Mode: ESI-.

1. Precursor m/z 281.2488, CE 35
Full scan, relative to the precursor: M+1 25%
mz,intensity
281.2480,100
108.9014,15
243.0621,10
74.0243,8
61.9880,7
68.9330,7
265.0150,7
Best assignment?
Best ion formula, uncertain: C18H33O2-. Eluted at 3.2 min.

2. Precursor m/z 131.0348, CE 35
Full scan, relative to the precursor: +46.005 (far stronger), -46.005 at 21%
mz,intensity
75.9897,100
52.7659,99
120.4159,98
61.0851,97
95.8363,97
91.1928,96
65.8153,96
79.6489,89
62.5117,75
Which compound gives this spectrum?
The ion is C5H7O4-. This ion alone may not settle the call. Much of the strong signal is not assigned to this ion. Eluted at 3.2 min.

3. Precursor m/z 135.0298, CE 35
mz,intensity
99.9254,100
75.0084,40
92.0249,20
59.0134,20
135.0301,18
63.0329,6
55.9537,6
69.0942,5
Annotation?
Best ion formula, uncertain: C4H7O5-. A better scan would help confirm this. The spectrum may be mixed. Eluted at 3.2 min.

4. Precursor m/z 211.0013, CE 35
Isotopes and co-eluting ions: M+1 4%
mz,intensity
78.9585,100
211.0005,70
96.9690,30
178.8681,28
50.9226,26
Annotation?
Likely formula C5H9O7P ([M-H]-, ion C5H8O7P-). (p = 0.80). Eluted at 3.2 min.
Candidates for C5H9O7P [M-H]-, with the chance of each: O=P1(O)OC2OC(CO)C(O)C2O1, p=0.09; [(E)-2,3-dihydroxy-4-oxopent-2-enyl] dihydrogen phosphate, CC(=O)C(O)=C(O)COP(=O)(O)O, p=0.08; 2-hydroxy-3,4-diketopentyl phosphate, CC(=O)C(=O)C(O)COP(=O)(O)O, p=0.03; not listed, p=0.80
Assigned peaks: 78.9585: O3P-; 96.9690: H2O4P-; 211.0005: C5H8O7P- precursor

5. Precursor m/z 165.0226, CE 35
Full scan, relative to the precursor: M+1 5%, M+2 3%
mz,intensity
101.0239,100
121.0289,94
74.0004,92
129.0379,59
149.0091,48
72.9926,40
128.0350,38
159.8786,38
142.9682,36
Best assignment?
Best ion formula, uncertain: C5H9O4S-. Eluted at 3.1 min.

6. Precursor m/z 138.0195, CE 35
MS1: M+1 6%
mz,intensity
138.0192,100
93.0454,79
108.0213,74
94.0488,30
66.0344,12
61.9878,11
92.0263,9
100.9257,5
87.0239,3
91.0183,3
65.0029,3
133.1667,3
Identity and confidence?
The ion is C6H4NO3-. Eluted at 3.1 min.

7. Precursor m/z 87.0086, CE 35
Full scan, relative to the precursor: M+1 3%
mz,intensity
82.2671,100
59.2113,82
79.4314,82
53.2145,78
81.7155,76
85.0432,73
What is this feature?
The ion is C3H3O3-. May be an in-source fragment. Much of the strong signal is not assigned to this ion. Eluted at 3.2 min.

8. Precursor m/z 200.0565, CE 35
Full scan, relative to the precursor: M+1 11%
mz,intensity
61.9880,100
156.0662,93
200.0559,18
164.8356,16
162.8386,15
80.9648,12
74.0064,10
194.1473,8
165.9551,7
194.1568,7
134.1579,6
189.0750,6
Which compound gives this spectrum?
Best ion formula, uncertain: C8H10NO5-. (p = 0.88). Eluted at 3.1 min.
Assigned peaks: 156.0662: C7H10NO3- loss of CO2; 200.0559: C8H10NO5- precursor

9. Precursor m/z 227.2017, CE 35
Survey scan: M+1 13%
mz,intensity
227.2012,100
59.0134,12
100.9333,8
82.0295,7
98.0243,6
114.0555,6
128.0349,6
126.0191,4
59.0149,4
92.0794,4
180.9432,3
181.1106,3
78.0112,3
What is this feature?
The ion is C14H27O2-. Eluted at 3.1 min.

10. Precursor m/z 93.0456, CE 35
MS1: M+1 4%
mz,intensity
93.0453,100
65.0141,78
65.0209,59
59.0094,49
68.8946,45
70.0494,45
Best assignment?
The ion is C5H5N2-. May be an in-source fragment. Much of the strong signal is not assigned to this ion. Eluted at 3.1 min.

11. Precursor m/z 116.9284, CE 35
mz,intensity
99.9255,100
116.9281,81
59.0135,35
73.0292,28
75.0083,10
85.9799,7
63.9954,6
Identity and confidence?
No annotation. Eluted at 3.2 min.

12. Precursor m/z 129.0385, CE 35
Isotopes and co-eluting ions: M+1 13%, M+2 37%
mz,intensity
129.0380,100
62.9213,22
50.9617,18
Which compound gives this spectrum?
Best ion formula, uncertain: C5H6NO3-. What was isolated is the M+1 isotope of that ion. Eluted at 3.1 min.

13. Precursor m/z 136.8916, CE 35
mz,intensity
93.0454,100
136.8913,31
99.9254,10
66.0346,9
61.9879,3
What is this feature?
No annotation. The spectrum may be mixed. Eluted at 3.2 min.

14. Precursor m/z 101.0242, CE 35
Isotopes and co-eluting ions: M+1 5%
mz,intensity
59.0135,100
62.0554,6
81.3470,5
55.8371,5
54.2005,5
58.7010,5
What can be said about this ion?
The ion is C4H5O3-. A better scan would help confirm this. (p = 0.98). Eluted at 3.2 min.
Assigned peaks: 59.0135: C2H3O2- loss of C2H2O

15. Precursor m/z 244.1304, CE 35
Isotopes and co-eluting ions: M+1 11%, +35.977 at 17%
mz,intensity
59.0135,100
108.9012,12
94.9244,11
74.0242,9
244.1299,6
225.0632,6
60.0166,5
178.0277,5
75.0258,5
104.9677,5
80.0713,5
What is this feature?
Likely formula C10H19N3O4 ([M-H]-, ion C10H18N3O4-). A better scan would help confirm this. (p = 0.86). Eluted at 3.2 min.
Assigned peaks: 59.0135: C2H3O2-; 74.0242: C2H4NO2-; 244.1299: C10H18N3O4- precursor

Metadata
Sample origin: Vibrio cholerae
MS platform: Thermo Fusion Orbitrap
Material: bacterial cells
Strain: N16961 background
Method: hilic neg
Title: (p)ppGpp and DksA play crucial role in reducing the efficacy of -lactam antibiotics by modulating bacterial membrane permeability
